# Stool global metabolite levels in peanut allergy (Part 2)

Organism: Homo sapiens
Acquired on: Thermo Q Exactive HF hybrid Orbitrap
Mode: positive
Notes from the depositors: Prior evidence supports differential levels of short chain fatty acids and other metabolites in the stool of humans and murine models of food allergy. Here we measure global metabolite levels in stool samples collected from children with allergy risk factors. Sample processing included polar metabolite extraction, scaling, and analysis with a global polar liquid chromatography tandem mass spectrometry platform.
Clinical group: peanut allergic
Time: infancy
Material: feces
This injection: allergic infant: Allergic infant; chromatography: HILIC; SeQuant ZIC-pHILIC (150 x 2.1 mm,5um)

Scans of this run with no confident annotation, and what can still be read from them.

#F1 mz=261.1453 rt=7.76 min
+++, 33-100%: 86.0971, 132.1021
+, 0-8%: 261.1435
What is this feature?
Ion formula probably C11H21N2O5+.
Annotated peaks: 261.1435 = C11H21N2O5+ precursor | 132.1021 = C6H14NO2+ | 86.0971 = C5H12N+
Candidates for C11H20N2O5 [M+H]+, with the chance of each: 2-[[(4S)-4-amino-4-carboxybutanoyl]amino]hexanoic acid, CCCCC(NC(=O)CCC(N)C(=O)O)C(=O)O 0.33 | gamma-Glutamylleucine, CC(C)CC(NC(=O)CCC(N)C(=O)O)C(=O)O 0.08 | gamma-Glu-Ile, CCC(C)C(NC(=O)CCC(N)C(=O)O)C(=O)O 0.07 | not listed 0.52

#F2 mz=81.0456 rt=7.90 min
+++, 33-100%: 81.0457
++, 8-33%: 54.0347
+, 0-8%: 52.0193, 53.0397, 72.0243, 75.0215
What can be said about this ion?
Neutral losses: HCN to 54.0347. By mass alone: 54.0347 C3H4N+, 53.0397 C4H5+. Tentative formulas, best first: C4H5N2+ (score 0.39, explains 80%).

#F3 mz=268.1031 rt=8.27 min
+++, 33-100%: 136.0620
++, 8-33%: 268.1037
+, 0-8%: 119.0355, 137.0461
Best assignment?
Ion formula probably C10H14N5O4+. The spectrum may be mixed.
Annotated peaks: 268.1037 = C10H14N5O4+ precursor | 136.0620 = C5H6N5+
Candidates for C10H13N5O4 [M+H]+, with the chance of each: Adenosine, Nc1ncnc2c1ncn2C1OC(CO)C(O)C1O 0.25 | 2-(hydroxymethyl)-5-(2-imino-1H-purin-9-yl)oxolane-3,4-diol, N=c1nc2c(c[nH]1)ncn2C1OC(CO)C(O)C1O 0.03 | not listed 0.72

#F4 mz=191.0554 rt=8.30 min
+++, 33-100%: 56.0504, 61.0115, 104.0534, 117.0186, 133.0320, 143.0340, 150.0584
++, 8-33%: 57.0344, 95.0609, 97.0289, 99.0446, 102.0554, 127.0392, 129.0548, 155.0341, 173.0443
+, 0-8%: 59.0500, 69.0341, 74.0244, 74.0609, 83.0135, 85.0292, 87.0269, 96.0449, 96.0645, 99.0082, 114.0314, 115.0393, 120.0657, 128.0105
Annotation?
C7H11O6+; most likely C7H10O6 as [M+H]+. No structure assigned. Some main peaks are unassigned, so the spectrum may be mixed.

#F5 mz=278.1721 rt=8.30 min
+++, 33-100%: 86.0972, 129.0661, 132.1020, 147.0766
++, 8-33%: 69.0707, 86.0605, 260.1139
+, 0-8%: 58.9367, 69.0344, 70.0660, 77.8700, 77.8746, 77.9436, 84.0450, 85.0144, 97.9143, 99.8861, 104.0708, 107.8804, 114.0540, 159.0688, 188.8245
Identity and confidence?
By mass alone: 147.0766 C5H11N2O3+, 129.0661 C5H9N2O2+, 104.0708 C4H10NO2+, 86.0972 C5H12N+, 86.0605 C4H8NO+, 69.0707 C5H9+. Possible markers: 86.0972 (leucine or isoleucine immonium). Tentative formulas, best first: C11H24N3O5+ (score 0.14, explains 74%).

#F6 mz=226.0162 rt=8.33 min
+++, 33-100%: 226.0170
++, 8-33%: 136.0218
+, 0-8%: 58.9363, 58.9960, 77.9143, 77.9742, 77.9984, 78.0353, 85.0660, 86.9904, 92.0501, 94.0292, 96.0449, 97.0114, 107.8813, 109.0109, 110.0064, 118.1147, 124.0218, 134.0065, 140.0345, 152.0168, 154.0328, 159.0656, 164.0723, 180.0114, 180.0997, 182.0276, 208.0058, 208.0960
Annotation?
Neutral losses: CH2O2 to 180.0114. Tentative formulas, best first: C9H8NO4S+ (score 0.82, explains 87%). The first would be C9H7NO4S as [M+H]+. Under C9H8NO4S+: peaks explained: 208.0058 C9H6NO3S+, 182.0276 C8H8NO2S+, 180.0114 C8H6NO2S+, 154.0328 C7H8NOS+, 152.0168 C7H6NOS+, 140.0345 C6H6NO3+, 136.0218 C7H6NS+, 134.0065 C7H4NS+, 124.0218 C6H6NS+, 110.0064 C5H4NS+, 109.0109 C6H5S+, 97.0114 C5H5S+, 96.0449 C5H6NO+, 94.0292 C5H4NO+, 92.0501 C6H6N+, 86.9904 C3H3OS+, 77.9984 C4NO+, 58.9960 C2H3S+. The spectrum may be mixed.

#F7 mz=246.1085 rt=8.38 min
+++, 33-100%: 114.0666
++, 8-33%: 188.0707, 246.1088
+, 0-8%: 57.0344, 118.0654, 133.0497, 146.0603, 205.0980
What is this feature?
C9H16N3O5+; most likely C9H15N3O5 as [M+H]+. No structure assigned. A better scan would help confirm this.
Annotated peaks: 246.1088 = C9H16N3O5+ precursor | 114.0666 = C4H8N3O+

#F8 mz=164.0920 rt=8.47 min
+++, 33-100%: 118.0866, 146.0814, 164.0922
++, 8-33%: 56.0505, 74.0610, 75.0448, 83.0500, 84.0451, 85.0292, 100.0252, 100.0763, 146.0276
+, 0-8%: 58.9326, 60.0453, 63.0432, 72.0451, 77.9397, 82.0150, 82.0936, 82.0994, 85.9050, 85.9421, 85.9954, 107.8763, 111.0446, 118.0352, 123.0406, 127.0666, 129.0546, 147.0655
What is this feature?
Tentatively Bicine, O=C(O)CN(CCO)CCO (C6H13NO4, [M+H]+). Likely class: Carboxylic acids and derivatives.
Annotated peaks: 164.0922 = C6H14NO4+ precursor | 147.0655 = C6H11O4+ | 146.0814 = C6H12NO3+ | 129.0546 = C6H9O3+ | 118.0866 = C5H12NO2+ | 100.0763 = C5H10NO+ | 85.0292 = C4H5O2+ | 84.0451 = C4H6NO+ | 83.0500 = C5H7O+ | 75.0448 = C3H7O2+ | 74.0610 = C3H8NO+ | 60.0453 = C2H6NO+ | 56.0505 = C3H6N+
Candidates for C6H13NO4 [M+H]+, with the chance of each: Bicine, O=C(O)CN(CCO)CCO 0.55 | 2-[[(2S)-1,1-dihydroxypropan-2-yl]amino]propanoic acid, CC(NC(C)C(O)O)C(=O)O 0.12 | not listed 0.33

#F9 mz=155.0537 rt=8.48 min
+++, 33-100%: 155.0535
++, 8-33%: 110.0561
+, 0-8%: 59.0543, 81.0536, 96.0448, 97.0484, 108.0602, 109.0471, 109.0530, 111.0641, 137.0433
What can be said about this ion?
Neutral losses: H2O to 137.0433, C2H2O3 to 81.0536.

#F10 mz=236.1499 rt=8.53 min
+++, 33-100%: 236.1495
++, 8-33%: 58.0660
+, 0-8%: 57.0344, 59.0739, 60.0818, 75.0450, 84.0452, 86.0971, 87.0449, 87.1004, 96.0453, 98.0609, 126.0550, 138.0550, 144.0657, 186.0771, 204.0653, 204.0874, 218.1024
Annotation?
Ion formula probably C10H22NO5+. This spectrum alone may not be enough to confirm it.
Annotated peaks: 236.1495 = C10H22NO5+ precursor | 138.0550 = C7H8NO2+ | 126.0550 = C6H8NO2+ | 98.0609 = C5H8NO+ | 96.0453 = C5H6NO+ | 87.0449 = C4H7O2+ | 86.0971 = C5H12N+ | 84.0452 = C4H6NO+ | 75.0450 = C3H7O2+ | 60.0818 = C3H10N+ | 58.0660 = C3H8N+ | 57.0344 = C3H5O+
Candidates for C10H22NO5 [M]+, with the chance of each: COC1OC(C[N+](C)(C)C)C(O)C(O)C1O 0.11 | COC1OC(CO)C(O)C(O)C1[N+](C)(C)C 0.09 | C[N+](C)(C)CC(O)CC(=O)OCC(O)CO (in silico) 0.03 | not listed 0.77

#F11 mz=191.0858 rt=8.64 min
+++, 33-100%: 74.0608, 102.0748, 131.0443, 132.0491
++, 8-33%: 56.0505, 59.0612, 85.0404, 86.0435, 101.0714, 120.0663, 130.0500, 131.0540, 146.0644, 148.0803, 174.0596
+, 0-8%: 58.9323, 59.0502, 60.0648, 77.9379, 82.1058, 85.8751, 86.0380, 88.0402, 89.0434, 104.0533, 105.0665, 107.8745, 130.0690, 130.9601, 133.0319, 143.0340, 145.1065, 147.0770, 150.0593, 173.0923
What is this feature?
Ion formula probably C7H15N2O2S+. This spectrum alone may not be enough to confirm it.

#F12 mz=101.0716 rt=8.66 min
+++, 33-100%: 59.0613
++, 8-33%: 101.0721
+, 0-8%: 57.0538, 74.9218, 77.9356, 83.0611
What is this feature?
Neutral losses: C2H2O to 59.0613. Tentative formulas, best first: C4H9N2O+ (score 0.60, explains 69%). The first would be C4H8N2O as [M+H]+. Under C4H9N2O+: peaks explained: 83.0611 C4H7N2+, 59.0613 C2H7N2+.

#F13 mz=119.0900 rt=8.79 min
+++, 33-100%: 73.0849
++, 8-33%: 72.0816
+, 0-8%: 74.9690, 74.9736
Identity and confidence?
Neutral losses: CH2O2 to 73.0849.

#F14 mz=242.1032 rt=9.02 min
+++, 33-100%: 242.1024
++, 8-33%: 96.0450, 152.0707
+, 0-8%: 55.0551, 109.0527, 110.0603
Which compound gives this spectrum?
Ion formula probably C11H16NO5+. This ion alone may not settle the call.
Annotated peaks: 242.1024 = C11H16NO5+ precursor | 152.0707 = C8H10NO2+ | 110.0603 = C6H8NO+ | 96.0450 = C5H6NO+ | 55.0551 = C4H7+

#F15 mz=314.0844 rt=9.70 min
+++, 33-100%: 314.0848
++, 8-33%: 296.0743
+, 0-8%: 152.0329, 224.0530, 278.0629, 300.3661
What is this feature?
Tentatively N-Fructosyl pyroglutamate, O=C(O)C1CCC(=O)N1CC1(O)OC(CO)C(O)C1O or a related isomer (C11H17NO8, [M+Na]+).
Annotated peaks: 314.0848 = C11H17NNaO8+ precursor | 296.0743 = C11H15NNaO7+ | 224.0530 = C8H11NNaO5+
Candidates for C11H17NO8 [M+Na]+, with the chance of each: N-Fructosyl pyroglutamate, O=C(O)C1CCC(=O)N1CC1(O)OC(CO)C(O)C1O 0.18 | O=C(O)C1CCC(=O)N1CC1(O)OCC(O)C(O)C1O 0.09 | not listed 0.73

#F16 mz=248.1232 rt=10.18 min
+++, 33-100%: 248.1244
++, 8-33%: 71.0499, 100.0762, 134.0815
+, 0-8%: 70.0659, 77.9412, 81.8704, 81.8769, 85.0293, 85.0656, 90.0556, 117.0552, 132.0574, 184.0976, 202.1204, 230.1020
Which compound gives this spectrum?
By mass alone: 134.0815 C5H12NO3+, 117.0552 C5H9O3+, 100.0762 C5H10NO+, 90.0556 C3H8NO2+, 71.0499 C4H7O+, 70.0659 C4H8N+. Possible markers: 70.0659 (proline immonium). Tentative formulas, best first: C9H18N3O5+ (score 0.38, explains 73%). The spectrum may be mixed.
